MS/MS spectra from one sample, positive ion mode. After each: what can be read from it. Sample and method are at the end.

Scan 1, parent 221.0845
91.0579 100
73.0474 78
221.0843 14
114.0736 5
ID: Likely metal adduct ion. Confidence 0.97. RT 0.0 min.

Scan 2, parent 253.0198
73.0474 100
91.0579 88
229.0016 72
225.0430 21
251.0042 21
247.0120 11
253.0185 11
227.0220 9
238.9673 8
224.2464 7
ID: Likely iron adduct ion: FeC7H17O4S+. Confidence 0.92. RT 0.1 min.

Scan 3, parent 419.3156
71.0862 100 C5H11+
149.0235 79 C8H5O3+
57.0706 48 C4H9+
85.1018 43 C6H13+
ID: Ion C26H43O4+, likely [M+H]+ of C26H42O4; structure open. Likely class: Benzene and substituted derivatives. Confidence 0.98. RT 0.1 min.
Ranked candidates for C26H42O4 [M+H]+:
Diisononyl phthalate, CC(C)CCCCCCOC(=O)c1ccccc1C(=O)OCCCCCCC(C)C 0.30
Bis(3,5,5-trimethylhexyl) phthalate, CC(CCOC(=O)c1ccccc1C(=O)OCCC(C)CC(C)(C)C)CC(C)(C)C 0.05
bis(2,4-dimethylheptyl) benzene-1,2-dicarboxylate, CCCC(C)CC(C)COC(=O)c1ccccc1C(=O)OCC(C)CC(C)CCC 0.03
none of these 0.62

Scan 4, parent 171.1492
89.0715 100 C3H9N2O+
72.0450 88 C3H6NO+
171.1492 75 C9H19N2O+ (precursor)
83.0860 25 C6H11+
55.0550 9 C4H7+
ID: Ion C9H19N2O+, likely [M+H]+ of C9H18N2O; structure open. Confidence 0.90. RT 0.1 min.
Ranked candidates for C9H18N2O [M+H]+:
3-Cyclohexyl-1,1-dimethylurea, CN(C)C(=O)NC1CCCCC1 0.14
none of these 0.86

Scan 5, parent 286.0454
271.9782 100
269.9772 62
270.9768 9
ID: Likely inorganic or metal-containing ion. This scan alone may not settle the call. Confidence 0.78. RT 0.1 min.

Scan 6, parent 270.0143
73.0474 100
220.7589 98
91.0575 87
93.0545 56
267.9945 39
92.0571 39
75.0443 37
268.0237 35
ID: Likely siloxane background ion. This scan alone may not settle the call. Confidence 0.93. RT 0.1 min.

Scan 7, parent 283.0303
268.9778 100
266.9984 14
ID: Likely inorganic or metal-containing ion. Confidence 0.80. RT 0.1 min.

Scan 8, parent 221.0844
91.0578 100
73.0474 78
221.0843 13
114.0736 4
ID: Likely metal adduct ion. Confidence 0.97. RT 0.1 min.

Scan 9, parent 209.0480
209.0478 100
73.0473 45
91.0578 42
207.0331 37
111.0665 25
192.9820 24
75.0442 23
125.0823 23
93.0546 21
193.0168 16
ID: Likely metal adduct ion. Confidence 0.97. RT 0.2 min.

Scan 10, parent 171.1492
89.0714 100 C3H9N2O+
72.0450 87 C3H6NO+
171.1492 81 C9H19N2O+ (precursor)
83.0861 28 C6H11+
55.0549 11 C4H7+
91.0579 4
ID: Ion C9H19N2O+, likely [M+H]+ of C9H18N2O; structure open. Confidence 0.90. RT 0.2 min.
Ranked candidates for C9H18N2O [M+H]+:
3-Cyclohexyl-1,1-dimethylurea, CN(C)C(=O)NC1CCCCC1 0.14
none of these 0.86

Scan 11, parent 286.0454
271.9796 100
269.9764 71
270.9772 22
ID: Likely inorganic or metal-containing ion. This scan alone may not settle the call. Confidence 0.78. RT 0.2 min.

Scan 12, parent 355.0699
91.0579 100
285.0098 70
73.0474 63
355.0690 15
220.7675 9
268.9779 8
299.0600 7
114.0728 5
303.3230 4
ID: Likely siloxane background ion. Confidence 0.95. RT 0.2 min.

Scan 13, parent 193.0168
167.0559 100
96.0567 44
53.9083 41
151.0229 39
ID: Likely siloxane background ion. This scan alone may not settle the call. Confidence 0.93. RT 0.2 min.

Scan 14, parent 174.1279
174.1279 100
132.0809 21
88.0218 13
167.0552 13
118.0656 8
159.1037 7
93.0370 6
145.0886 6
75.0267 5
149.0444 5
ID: Ion formula C12H16N+; adduct and structure open. This scan alone may not settle the call. RT 0.2 min.

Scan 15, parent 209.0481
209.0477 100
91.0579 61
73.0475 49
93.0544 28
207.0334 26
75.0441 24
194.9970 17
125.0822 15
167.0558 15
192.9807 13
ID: Likely metal adduct ion. Confidence 0.97. RT 0.2 min.

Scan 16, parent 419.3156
71.0862 100 C5H11+
149.0233 87 C8H5O3+
57.0706 50 C4H9+
85.1017 47 C6H13+
ID: Ion C26H43O4+, likely [M+H]+ of C26H42O4; structure open. Likely class: Benzene and substituted derivatives. Confidence 0.98. RT 0.2 min.
Ranked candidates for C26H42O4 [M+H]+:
Diisononyl phthalate, CC(C)CCCCCCOC(=O)c1ccccc1C(=O)OCCCCCCC(C)C 0.30
Bis(3,5,5-trimethylhexyl) phthalate, CC(CCOC(=O)c1ccccc1C(=O)OCCC(C)CC(C)(C)C)CC(C)(C)C 0.05
bis(2,4-dimethylheptyl) benzene-1,2-dicarboxylate, CCCC(C)CC(C)COC(=O)c1ccccc1C(=O)OCC(C)CC(C)CCC 0.03
none of these 0.62

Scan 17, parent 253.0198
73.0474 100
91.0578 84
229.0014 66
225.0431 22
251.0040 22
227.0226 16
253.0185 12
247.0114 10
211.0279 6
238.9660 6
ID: Likely iron adduct ion: FeC7H17O4S+. Confidence 0.92. RT 0.2 min.

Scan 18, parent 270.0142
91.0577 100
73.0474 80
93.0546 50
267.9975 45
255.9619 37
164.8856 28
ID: Likely siloxane background ion. This scan alone may not settle the call. Confidence 0.93. RT 0.3 min.

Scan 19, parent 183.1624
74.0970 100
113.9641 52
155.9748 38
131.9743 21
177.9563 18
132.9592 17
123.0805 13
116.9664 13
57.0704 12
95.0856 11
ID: Low-mass fragments fit 74.0970 C4H12N+. No formula scored well. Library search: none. RT 0.4 min.

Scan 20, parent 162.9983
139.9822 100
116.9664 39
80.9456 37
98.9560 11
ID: Likely inorganic or metal-containing ion. Confidence 0.80. RT 0.4 min.

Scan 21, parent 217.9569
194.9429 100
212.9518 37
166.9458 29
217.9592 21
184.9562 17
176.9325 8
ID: Likely inorganic or metal-containing ion. Confidence 0.80. RT 0.4 min.

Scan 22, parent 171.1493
89.0715 100 C3H9N2O+
171.1494 94 C9H19N2O+ (precursor)
72.0450 87 C3H6NO+
83.0861 27 C6H11+
55.0550 13 C4H7+
148.9774 12
130.9666 4
ID: Ion C9H19N2O+, likely [M+H]+ of C9H18N2O; structure open. Confidence 0.89. RT 0.4 min.
Ranked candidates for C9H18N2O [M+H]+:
3-Cyclohexyl-1,1-dimethylurea, CN(C)C(=O)NC1CCCCC1 0.14
none of these 0.86

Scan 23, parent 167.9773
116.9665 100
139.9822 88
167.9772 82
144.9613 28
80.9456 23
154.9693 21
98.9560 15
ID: Likely inorganic or metal-containing ion. Confidence 0.80. RT 0.4 min.

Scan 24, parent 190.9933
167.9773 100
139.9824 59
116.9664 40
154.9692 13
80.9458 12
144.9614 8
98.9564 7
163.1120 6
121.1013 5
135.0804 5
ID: Likely inorganic or metal-containing ion. Confidence 0.80. RT 0.4 min.

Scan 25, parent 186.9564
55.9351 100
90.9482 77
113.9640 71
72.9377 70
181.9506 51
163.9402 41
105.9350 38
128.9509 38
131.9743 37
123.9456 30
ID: Likely inorganic or metal-containing ion. Confidence 0.80. RT 0.5 min.

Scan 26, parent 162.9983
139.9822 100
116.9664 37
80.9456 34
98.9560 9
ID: Likely inorganic or metal-containing ion. Confidence 0.80. RT 0.5 min.

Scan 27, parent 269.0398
176.9925 100 C3H7NaO5P+
269.0397 85 C6H15NaO8P+ (precursor)
195.0031 32 C3H9NaO6P+
115.0367 13 C3H8NaO3+
251.0285 6
213.0012 6
ID: [M+Na]+ of C6H15O8P; best candidate, uncertain: glycero-3-phospho-(1'-glycerol), O=P(O)(OCC(O)CO)OCC(O)CO. Confidence 0.51. RT 0.7 min.
Ranked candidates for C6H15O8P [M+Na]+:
glycero-3-phospho-(1'-glycerol), O=P(O)(OCC(O)CO)OCC(O)CO 0.51
bis(1,3-dihydroxypropan-2-yl) hydrogen phosphate, O=P(O)(OC(CO)CO)OC(CO)CO 0.07
O=P(O)(OCC(O)CO)OC(CO)CO 0.04
none of these 0.38

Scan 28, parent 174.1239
174.1241 100 C7H16N3O2+ (precursor)
87.0446 20 C4H7O2+
71.0610 13 C3H7N2+
86.0607 8 C4H8NO+
104.0710 7 C4H10NO2+
114.8934 5
128.0709 4 C6H10NO2+
88.0874 3 C3H10N3+
132.0809 3
98.9845 3
ID: Ion C7H16N3O2+, likely [M+H]+ of C7H15N3O2; structure open. Confidence 0.89. RT 0.7 min.
Ranked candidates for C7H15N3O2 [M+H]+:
4-[[amino(dimethylamino)methylidene]amino]butanoic acid, CN(C)C(N)=NCCCC(=O)O 0.13
none of these 0.87

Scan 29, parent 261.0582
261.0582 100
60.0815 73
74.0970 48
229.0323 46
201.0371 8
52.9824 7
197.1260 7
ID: Ion formula C8H14NaO8+; adduct and structure open. This scan alone may not settle the call. RT 0.8 min.

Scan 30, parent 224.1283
60.0815 100 C3H10N+ protonated trimethylamine
165.0547 95 C9H9O3+ from *C(Cc1ccc(O)cc1)C(=O)O
123.0443 69 C7H7O2+
182.8389 66
224.1280 51 C12H18NO3+ (precursor)
147.0444 30 C9H7O2+
119.0493 21 C8H7O+
218.0242 20
146.9613 6
85.0653 5 C5H9O+
ID: Likely tyrosine betaine, C[N+](C)(C)C(Cc1ccc(O)cc1)C(=O)O (C12H18NO3, [M]+). Confidence 0.73. RT 0.8 min.
Ranked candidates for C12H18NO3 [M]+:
tyrosine betaine, C[N+](C)(C)C(Cc1ccc(O)cc1)C(=O)O 0.73
none of these 0.27

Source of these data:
Organism: Saccharina latissima
MS platform: Q Exactive HF
Preparation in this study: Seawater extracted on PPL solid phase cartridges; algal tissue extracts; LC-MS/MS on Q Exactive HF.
Material: algal tissue extract
Setting: kelp forest site 1
Study: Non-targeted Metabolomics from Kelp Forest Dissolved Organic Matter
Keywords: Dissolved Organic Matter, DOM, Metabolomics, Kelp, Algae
